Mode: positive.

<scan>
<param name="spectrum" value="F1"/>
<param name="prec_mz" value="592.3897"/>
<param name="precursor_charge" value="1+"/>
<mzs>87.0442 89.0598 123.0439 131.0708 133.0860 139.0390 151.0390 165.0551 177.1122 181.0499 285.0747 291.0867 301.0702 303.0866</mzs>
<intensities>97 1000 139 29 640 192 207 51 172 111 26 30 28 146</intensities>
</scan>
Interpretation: Assigned ions: 151.0390 C8H7O3+, 139.0390 C7H7O3+, 133.0860 C6H13O3+, 89.0598 C4H9O2+. C26H58NO13+; most likely C26H54O13 as [M+NH4]+. No structure assigned. Class: Organooxygen compounds. Estimated probability 0.83. Retention time: 2.9 min.
Candidates for C26H54O13 [M+NH4]+, with the chance of each: CCOCCOCCOCCOCCOCCOCCOCCOCCOCCOCCOCCOCCO: 30%; OCCOCCOCCOCCOCCOCCCCOCCOCCOCCOCCOCCOCCO: 14%; other: 56%

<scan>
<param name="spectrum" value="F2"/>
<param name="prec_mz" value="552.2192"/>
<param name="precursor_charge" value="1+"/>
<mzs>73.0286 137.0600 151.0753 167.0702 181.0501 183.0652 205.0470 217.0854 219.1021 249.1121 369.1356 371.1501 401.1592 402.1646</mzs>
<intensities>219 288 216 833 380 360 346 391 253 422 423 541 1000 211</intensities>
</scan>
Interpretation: Small ions: 73.0286 C3H5O2+. Ranked ion formulas (unconfirmed): C28H35NNaO9+ (score 0.19, explains 94%). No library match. Retention time: 3.0 min.

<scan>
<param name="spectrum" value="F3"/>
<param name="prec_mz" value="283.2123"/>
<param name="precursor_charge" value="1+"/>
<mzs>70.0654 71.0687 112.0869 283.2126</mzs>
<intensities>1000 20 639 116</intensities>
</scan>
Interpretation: Ranked ion formulas (unconfirmed): C14H27N4O2+ (score 0.53, explains 82%). Top candidate: [M+H]+ of C14H26N4O2. If C14H27N4O2+: assigned ions: 112.0869 C5H10N3+, 70.0654 C4H8N+. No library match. Retention time: 3.0 min.

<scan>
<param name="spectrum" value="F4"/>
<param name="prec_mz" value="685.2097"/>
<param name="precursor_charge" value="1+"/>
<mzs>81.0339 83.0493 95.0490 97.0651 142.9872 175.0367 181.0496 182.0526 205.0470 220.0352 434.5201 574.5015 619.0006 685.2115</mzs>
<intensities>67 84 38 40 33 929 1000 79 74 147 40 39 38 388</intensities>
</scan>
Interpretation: C32H38NaO15+; most likely C32H38O15 as [M+Na]+. No structure assigned. Estimated probability 0.77. Retention time: 3.0 min.

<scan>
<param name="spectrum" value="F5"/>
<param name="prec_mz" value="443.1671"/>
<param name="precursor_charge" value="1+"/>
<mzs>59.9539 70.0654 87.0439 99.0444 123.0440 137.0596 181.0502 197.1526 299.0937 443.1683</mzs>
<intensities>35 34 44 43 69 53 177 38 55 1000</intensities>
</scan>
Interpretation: Small ions: 123.0440 C7H7O2+, 99.0444 C5H7O2+, 87.0439 C4H7O2+, 70.0654 C4H8N+. Possible markers: 70.0654 (proline immonium). No formula scored well. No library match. Retention time: 3.0 min.

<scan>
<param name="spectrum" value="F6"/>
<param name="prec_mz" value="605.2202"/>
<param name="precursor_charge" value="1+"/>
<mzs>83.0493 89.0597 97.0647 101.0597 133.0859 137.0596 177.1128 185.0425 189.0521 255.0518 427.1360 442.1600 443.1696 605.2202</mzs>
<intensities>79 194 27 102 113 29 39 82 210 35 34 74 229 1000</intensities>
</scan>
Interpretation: Mass differences fit C6H10O5 to 443.1696. Fragments: 189.0521 C9H10NaO3+, 133.0859 C6H13O3+, 89.0597 C4H9O2+. [M+Na]+ of C28H38O13; a weak lead is Tortoside B (Manglieside E), COc1cc(C2OCC(Cc3cc(OC)c(OC4OC(CO)C(O)C(O)C4O)c(OC)c3)C2CO)cc(OC)c1O or something close to it. Estimated probability 0.51. Retention time: 3.0 min.
Candidates for C28H38O13 [M+Na]+, with the chance of each: Tortoside B (Manglieside E), COc1cc(C2OCC(Cc3cc(OC)c(OC4OC(CO)C(O)C(O)C4O)c(OC)c3)C2CO)cc(OC)c1O: 15%; 5,5'-Dimethoxylariciresinol 4-O-glucoside, COc1cc(CC2COC(c3cc(OC)c(OC4OC(CO)C(O)C(O)C4O)c(OC)c3)C2CO)cc(OC)c1O: 13%; COc1cc(C2CC(CO)C(Cc3cc(OC)c(OC4OC(CO)C(O)C(O)C4O)c(OC)c3)O2)cc(OC)c1O: 5%; other: 67%

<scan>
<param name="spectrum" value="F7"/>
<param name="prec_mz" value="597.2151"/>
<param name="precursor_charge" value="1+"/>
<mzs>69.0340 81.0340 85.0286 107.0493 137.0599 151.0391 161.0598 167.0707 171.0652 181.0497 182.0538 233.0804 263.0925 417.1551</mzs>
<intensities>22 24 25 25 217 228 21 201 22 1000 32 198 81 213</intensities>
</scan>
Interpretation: Ion formula probably C28H37O14+. This scan alone may not settle the call. Estimated probability 0.74. Retention time: 3.0 min.

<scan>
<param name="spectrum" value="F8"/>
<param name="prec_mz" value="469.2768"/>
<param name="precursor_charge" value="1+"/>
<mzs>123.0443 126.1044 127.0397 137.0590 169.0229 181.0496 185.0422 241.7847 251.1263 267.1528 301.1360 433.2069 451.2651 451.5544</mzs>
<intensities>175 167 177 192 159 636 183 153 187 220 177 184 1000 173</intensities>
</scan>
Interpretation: Main product ions: 451.2651 C21H35N6O5+, 181.0496 C9H9O4+, 137.0590 C8H9O2+, 127.0397 C6H7O3+. [M+H]+ of C21H36N6O6, probably O=C(O)CCCCCNc1nc(NCCCCCC(=O)O)nc(NCCCCCC(=O)O)n1. Estimated probability 0.70. Retention time: 3.0 min.
Candidates for C21H36N6O6 [M+H]+, with the chance of each: O=C(O)CCCCCNc1nc(NCCCCCC(=O)O)nc(NCCCCCC(=O)O)n1: 70%; other: 30%

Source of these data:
Acquired on: Q Exactive
This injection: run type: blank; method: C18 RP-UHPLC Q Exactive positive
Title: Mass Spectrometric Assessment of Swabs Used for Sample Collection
Keywords: Swab, metabolomics, GNPS, feces
Accession: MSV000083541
